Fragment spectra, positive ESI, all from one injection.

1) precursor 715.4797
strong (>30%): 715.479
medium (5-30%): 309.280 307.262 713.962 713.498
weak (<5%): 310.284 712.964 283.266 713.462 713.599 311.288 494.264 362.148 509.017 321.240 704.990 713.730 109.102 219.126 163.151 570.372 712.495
Small ions: 109.102 C8H13+. Observed at 579 s.

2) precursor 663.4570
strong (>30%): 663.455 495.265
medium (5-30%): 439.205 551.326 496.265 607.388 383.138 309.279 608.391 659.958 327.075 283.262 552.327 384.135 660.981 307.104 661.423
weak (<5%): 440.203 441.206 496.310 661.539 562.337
[M+H]+ of C42H63O4P, probably Tris(2,4-di-tert-butylphenyl)phosphate, CC(C)(C)c1ccc(OP(=O)(Oc2ccc(C(C)(C)C)cc2C(C)(C)C)Oc2ccc(C(C)(C)C)cc2C(C)(C)C)c(C(C)(C)C)c1. Observed at 604 s.

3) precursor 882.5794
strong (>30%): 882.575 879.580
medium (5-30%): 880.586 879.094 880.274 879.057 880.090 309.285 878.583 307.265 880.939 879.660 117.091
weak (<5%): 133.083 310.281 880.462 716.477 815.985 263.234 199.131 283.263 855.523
Small ions: 117.091 C6H13O2+. Observed at 568 s.

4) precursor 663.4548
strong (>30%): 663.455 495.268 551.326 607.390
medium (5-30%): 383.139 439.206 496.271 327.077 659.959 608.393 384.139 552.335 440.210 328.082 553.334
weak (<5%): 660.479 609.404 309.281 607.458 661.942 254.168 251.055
The ion is C42H64O4P+. A better scan would help confirm this. Observed at 602 s.

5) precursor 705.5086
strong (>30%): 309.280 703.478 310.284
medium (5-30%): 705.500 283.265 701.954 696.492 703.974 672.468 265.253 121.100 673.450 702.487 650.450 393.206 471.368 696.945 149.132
Small ions: 149.132 C11H17+, 121.100 C9H13+. Observed at 607 s.

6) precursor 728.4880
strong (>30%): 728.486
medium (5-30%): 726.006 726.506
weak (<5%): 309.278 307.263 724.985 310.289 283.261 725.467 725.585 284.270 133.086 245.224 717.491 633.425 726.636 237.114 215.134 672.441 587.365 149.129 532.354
Small ions: 149.129 C6H17N2O2+, 133.086 C6H13O3+. Commonly read as 133.086 (polyethylene glycol unit), though other structures fit. Observed at 577 s.

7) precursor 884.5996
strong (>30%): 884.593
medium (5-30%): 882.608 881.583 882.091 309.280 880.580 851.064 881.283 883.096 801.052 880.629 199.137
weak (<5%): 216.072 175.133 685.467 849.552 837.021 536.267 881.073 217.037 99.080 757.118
Small ions: 99.080 C6H11O+. Observed at 625 s.

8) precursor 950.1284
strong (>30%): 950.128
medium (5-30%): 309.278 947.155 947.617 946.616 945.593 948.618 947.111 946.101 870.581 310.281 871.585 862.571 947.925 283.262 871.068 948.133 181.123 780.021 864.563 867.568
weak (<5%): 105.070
Small ions: 105.070 C8H9+. Observed at 589 s.

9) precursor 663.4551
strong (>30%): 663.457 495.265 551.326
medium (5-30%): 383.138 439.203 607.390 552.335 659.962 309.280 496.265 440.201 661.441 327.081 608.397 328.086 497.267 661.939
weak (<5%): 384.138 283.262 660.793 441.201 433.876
Mass differences fit C4H8 to 607.390. Observed at 604 s.

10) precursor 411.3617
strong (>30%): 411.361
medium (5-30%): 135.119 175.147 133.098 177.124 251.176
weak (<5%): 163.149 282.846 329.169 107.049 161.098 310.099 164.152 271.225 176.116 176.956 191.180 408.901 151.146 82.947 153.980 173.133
Tentative composition C29H47O+. A better scan would help confirm this. Observed at 568 s.

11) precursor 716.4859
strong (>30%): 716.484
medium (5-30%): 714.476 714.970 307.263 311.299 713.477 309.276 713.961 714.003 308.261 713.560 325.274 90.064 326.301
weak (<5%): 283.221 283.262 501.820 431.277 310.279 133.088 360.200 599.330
Tentative composition C38H71NO9P+. A better scan would help confirm this. Observed at 558 s.

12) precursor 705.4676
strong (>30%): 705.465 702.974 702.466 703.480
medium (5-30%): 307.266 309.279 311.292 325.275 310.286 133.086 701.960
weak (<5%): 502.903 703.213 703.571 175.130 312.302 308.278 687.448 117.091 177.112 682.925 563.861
Small ions: 133.086 C6H13O3+, 117.091 C6H13O2+. Observed at 559 s.

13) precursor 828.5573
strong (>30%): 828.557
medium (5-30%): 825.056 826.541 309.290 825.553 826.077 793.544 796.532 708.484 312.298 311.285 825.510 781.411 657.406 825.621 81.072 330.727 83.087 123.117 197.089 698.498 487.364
Mass differences fit CH4O to 796.532. Small ions: 123.117 C9H15+. Observed at 625 s.

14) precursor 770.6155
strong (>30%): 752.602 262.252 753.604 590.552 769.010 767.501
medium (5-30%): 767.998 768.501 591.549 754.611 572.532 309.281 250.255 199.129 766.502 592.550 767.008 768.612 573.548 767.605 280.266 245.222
The ion is C44H84NO9+. A better scan would help confirm this. Observed at 564 s.

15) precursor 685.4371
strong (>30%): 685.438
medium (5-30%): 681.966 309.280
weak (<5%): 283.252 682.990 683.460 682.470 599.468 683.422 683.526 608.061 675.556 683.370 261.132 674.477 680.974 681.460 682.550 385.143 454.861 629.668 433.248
The ion is C42H63NaO4P+. Another ion of the same compound would help confirm this. Observed at 602 s.

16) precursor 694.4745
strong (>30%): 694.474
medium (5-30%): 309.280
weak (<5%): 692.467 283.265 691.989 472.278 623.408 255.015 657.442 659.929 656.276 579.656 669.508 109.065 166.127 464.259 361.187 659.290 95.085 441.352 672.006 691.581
Small ions: 109.065 C7H9O+, 95.085 C7H11+. Observed at 603 s.

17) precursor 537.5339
strong (>30%): 282.279 [C18H36NO+] 537.534 [precursor] 283.284
medium (5-30%): 281.295 [C18H37N2+] 115.072 299.296 327.345 190.877 338.836 423.203 317.153 468.991
weak (<5%): 535.260 284.277 117.961 274.796 197.078 323.193 275.781 367.205 479.324 496.933
C34H69N2O2+; most likely C34H68N2O2 as [M+H]+. No structure assigned. A better scan would help confirm this. Observed at 620 s.
Candidates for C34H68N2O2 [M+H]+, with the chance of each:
N-[2-(hexadecanoylamino)ethyl]hexadecanamide, CCCCCCCCCCCCCCCC(=O)NCCNC(=O)CCCCCCCCCCCCCCC 0.25
2-hexyl-N-[2-(2-hexyldecanoylamino)ethyl]decanamide, CCCCCCCCC(CCCCCC)C(=O)NCCNC(=O)C(CCCCCC)CCCCCCCC 0.05
none of these 0.70

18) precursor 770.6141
strong (>30%): 262.252 [C18H32N+] 752.608 590.551 [C38H72NO3+] 753.607 [C44H83NO8+•] 591.554
medium (5-30%): 572.540 [C38H70NO2+] 767.508 307.257 768.503 263.259 250.253 [C17H32N+] 573.547 [C38H71NO2+•] 769.028 768.544 754.600 311.294 [C20H39O2+] 768.009 767.573 767.611 310.280 328.312 309.285
Tentative composition C44H84NO9+. A better scan would help confirm this. Observed at 563 s.

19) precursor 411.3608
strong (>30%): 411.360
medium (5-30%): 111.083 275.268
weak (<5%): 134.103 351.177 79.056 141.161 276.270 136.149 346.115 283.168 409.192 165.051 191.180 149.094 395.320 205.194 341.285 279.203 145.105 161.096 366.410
Tentative composition C29H47O+. A better scan would help confirm this. Observed at 569 s.

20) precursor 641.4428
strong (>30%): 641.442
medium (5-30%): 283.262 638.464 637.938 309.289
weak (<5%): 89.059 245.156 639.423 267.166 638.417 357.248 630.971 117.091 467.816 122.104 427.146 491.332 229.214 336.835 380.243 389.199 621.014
Small ions: 117.091 C6H13O2+, 89.059 C4H9O2+. Commonly read as 89.059 (polyethylene glycol unit), though other structures fit. Observed at 608 s.

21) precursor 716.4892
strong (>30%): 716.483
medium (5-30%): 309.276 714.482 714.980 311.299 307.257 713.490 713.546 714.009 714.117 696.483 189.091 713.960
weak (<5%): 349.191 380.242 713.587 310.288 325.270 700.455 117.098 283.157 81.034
Tentative composition C38H71NO9P+. A better scan would help confirm this. Observed at 563 s.

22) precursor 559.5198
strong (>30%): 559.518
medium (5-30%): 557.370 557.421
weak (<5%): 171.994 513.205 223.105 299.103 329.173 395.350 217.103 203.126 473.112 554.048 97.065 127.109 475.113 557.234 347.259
Tentative composition C34H68N2NaO2+. Another ion of the same compound would help confirm this. Observed at 618 s.

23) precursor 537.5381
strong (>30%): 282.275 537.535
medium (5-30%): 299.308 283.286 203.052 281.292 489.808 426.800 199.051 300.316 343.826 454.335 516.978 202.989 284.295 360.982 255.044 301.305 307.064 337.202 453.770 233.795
Tentative composition C34H69N2O2+. A better scan would help confirm this. Some main peaks are unassigned, so the spectrum may be mixed. Observed at 621 s.
